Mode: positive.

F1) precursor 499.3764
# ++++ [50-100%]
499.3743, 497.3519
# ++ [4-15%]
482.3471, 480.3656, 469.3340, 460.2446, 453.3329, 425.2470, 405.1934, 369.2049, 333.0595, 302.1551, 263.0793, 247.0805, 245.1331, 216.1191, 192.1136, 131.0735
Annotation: Losses from the precursor: NH3 to 482.3471, C2H6O to 453.3329. tR 7.4 min.

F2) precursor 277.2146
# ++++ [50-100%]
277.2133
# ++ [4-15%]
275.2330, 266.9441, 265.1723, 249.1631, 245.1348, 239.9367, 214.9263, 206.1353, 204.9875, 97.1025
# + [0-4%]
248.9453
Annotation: Tentative composition C16H30NaO2+. This ion alone may not settle the call. tR 7.4 min.

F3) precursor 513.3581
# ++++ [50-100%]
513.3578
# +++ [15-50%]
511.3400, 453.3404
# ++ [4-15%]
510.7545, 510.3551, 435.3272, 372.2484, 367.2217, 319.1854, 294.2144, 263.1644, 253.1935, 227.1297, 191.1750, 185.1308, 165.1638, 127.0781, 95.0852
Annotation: Tentative composition C32H49O5+. tR 7.6 min.

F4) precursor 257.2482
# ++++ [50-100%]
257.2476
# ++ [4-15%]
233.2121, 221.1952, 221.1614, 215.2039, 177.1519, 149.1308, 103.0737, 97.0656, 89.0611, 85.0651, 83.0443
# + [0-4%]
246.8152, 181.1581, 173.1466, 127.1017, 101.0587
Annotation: Ion formula C16H33O2+; adduct and structure open. This scan alone may not settle the call. tR 7.6 min.

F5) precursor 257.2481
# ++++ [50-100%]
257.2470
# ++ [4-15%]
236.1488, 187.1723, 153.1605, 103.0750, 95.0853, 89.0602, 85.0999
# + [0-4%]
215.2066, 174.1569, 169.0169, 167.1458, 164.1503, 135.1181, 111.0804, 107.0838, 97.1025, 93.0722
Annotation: C16H33O2+; most likely C16H32O2 as [M+H]+. No structure assigned. tR 7.6 min.

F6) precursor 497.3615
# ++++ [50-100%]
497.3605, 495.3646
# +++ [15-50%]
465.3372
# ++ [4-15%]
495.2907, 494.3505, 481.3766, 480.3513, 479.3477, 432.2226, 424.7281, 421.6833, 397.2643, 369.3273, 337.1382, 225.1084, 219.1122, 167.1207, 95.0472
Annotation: Losses from the precursor: H2O to 479.3477, CH4O to 465.3372. tR 7.7 min.

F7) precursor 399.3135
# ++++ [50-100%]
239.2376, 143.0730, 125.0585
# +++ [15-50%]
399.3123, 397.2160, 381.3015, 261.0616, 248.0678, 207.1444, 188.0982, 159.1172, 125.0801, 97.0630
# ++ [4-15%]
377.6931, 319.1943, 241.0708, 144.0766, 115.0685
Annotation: Ion formula C23H43O5+; adduct and structure open. This scan alone may not settle the call. Some main peaks are unassigned, so the spectrum may be mixed. tR 7.7 min.

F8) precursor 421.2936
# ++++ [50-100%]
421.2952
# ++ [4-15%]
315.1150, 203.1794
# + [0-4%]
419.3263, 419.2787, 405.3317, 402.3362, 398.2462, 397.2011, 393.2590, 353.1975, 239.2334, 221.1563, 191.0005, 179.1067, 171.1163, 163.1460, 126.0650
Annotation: Tentative composition C23H42NaO5+. This ion alone may not settle the call. tR 7.7 min.

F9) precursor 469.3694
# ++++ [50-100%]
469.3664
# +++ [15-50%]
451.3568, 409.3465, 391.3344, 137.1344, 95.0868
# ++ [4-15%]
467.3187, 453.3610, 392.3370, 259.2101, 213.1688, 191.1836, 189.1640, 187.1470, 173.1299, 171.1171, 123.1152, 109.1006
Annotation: Tentative composition C31H49O3+. tR 7.7 min.
Peak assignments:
469.3664: C31H49O3+ precursor
451.3568: C31H47O2+ (loss of H2O)
409.3465: C29H45O+ (loss of C2H4O2)
391.3344: C29H43+ (loss of C2H6O3)
189.1640: C14H21+
187.1470: C14H19+
171.1171: C13H15+
137.1344: C10H17+
123.1152: C9H15+
109.1006: C8H13+
95.0868: C7H11+

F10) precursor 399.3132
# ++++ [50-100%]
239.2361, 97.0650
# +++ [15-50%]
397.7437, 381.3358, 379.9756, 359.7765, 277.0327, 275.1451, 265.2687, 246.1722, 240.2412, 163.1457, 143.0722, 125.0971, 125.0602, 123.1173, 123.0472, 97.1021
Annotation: Tentative composition C23H43O5+. This scan alone may not settle the call. Some main peaks are unassigned, so the spectrum may be mixed. tR 7.7 min.

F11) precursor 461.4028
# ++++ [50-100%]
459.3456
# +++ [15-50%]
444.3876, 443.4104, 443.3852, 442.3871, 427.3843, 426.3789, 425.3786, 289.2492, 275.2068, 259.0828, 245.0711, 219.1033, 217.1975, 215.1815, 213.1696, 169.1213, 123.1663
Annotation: Losses from the precursor: 2 H2O to 425.3786. tR 7.8 min.

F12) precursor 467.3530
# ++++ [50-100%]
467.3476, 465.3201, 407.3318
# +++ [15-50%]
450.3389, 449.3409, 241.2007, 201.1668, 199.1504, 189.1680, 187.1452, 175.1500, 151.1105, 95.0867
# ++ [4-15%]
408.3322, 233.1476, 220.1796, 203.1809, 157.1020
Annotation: Tentative composition C31H47O3+. tR 7.9 min.
Peak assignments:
467.3476: C31H47O3+ precursor
449.3409: C31H45O2+ (loss of H2O)
407.3318: C29H43O+ (loss of C2H4O2)
203.1809: C15H23+
199.1504: C15H19+
175.1500: C13H19+
157.1020: C12H13+
151.1105: C10H15O+
95.0867: C7H11+

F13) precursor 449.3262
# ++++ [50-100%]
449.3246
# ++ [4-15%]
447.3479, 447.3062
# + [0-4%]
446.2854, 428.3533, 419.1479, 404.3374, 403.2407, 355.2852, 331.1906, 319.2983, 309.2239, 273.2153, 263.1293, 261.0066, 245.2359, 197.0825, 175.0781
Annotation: No confident match or formula. tR 7.9 min.

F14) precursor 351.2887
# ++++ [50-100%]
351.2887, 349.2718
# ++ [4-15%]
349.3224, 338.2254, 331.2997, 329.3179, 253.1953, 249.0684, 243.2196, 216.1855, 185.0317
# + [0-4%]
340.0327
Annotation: Ion formula C20H40NaO3+; adduct and structure open. This ion alone may not settle the call. tR 7.9 min.

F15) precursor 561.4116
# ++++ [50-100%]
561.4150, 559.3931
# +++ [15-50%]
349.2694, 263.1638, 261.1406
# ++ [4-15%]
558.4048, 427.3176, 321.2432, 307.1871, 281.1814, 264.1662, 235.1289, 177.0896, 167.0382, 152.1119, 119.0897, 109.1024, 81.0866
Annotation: Small ions: 109.1024 C8H13+. tR 7.9 min.

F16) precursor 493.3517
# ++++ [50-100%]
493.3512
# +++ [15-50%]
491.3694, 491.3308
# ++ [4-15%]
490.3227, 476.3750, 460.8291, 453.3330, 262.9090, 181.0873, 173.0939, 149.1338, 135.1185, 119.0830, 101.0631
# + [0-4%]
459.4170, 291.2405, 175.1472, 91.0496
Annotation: Small ions: 149.1338 C11H17+, 135.1185 C10H15+. tR 8.0 min.

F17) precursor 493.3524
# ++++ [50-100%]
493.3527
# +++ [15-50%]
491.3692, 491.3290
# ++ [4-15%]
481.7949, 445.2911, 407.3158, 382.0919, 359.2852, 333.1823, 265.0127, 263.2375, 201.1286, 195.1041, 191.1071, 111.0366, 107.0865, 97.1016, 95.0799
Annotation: Small ions: 107.0865 C8H11+, 97.1016 C7H13+. tR 8.0 min.

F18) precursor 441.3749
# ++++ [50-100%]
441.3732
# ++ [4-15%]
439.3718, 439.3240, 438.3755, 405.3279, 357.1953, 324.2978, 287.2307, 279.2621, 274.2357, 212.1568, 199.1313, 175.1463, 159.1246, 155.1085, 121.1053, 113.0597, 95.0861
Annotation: Small ions: 155.1085 C9H15O2+, 95.0861 C7H11+. tR 8.1 min.

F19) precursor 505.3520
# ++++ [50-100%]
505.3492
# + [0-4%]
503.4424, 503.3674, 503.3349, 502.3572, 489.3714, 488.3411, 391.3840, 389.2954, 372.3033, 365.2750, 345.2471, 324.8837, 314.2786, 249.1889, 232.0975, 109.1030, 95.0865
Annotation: Small ions: 109.1030 C8H13+, 95.0865 C7H11+. tR 8.1 min.

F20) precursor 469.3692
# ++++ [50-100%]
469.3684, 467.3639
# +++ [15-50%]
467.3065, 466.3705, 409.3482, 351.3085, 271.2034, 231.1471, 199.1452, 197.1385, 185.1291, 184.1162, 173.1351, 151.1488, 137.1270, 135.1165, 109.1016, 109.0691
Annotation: Tentative composition C31H49O3+. This scan alone may not settle the call. Some main peaks are unassigned, so the spectrum may be mixed. tR 8.1 min.

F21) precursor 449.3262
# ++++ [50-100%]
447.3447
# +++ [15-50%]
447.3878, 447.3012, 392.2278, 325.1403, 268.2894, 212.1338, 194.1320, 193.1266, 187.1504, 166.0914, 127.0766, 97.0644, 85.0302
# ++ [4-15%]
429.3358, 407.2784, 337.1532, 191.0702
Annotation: Losses from the precursor: C3H6 to 407.2784. Small ions: 85.0302 C4H5O2+. tR 8.1 min.

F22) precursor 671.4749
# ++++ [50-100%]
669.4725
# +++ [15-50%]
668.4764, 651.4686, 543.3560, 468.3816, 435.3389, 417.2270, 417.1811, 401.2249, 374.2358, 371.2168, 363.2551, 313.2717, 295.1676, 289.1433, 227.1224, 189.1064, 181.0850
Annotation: Ion formula C37H67O10+; adduct and structure open. This scan alone may not settle the call. tR 8.2 min.

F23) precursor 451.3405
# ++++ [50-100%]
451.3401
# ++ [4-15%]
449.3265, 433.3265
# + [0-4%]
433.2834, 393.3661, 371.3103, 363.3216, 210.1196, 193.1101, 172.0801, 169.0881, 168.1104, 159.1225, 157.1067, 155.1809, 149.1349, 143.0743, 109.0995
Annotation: Losses from the precursor: H2O to 433.3265. Small ions: 155.1809 C11H23+. tR 8.3 min.

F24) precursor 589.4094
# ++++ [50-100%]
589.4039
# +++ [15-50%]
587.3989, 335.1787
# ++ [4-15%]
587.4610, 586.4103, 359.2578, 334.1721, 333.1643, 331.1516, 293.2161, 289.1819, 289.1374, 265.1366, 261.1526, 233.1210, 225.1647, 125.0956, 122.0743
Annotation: No annotation. tR 8.3 min.

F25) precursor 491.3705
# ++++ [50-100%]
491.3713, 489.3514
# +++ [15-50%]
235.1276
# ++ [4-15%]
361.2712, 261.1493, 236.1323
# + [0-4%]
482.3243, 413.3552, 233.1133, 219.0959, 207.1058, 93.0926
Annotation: Tentative formulas, best first: C25H51N2O7+ (75% of fragment height). tR 8.4 min.

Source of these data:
Acquired on: maXis
Method: C18 reverse phase, ESI positive, maXis
Run type: blank
Study: Shiseido skin samples
Keywords: skin, beauty products
MassIVE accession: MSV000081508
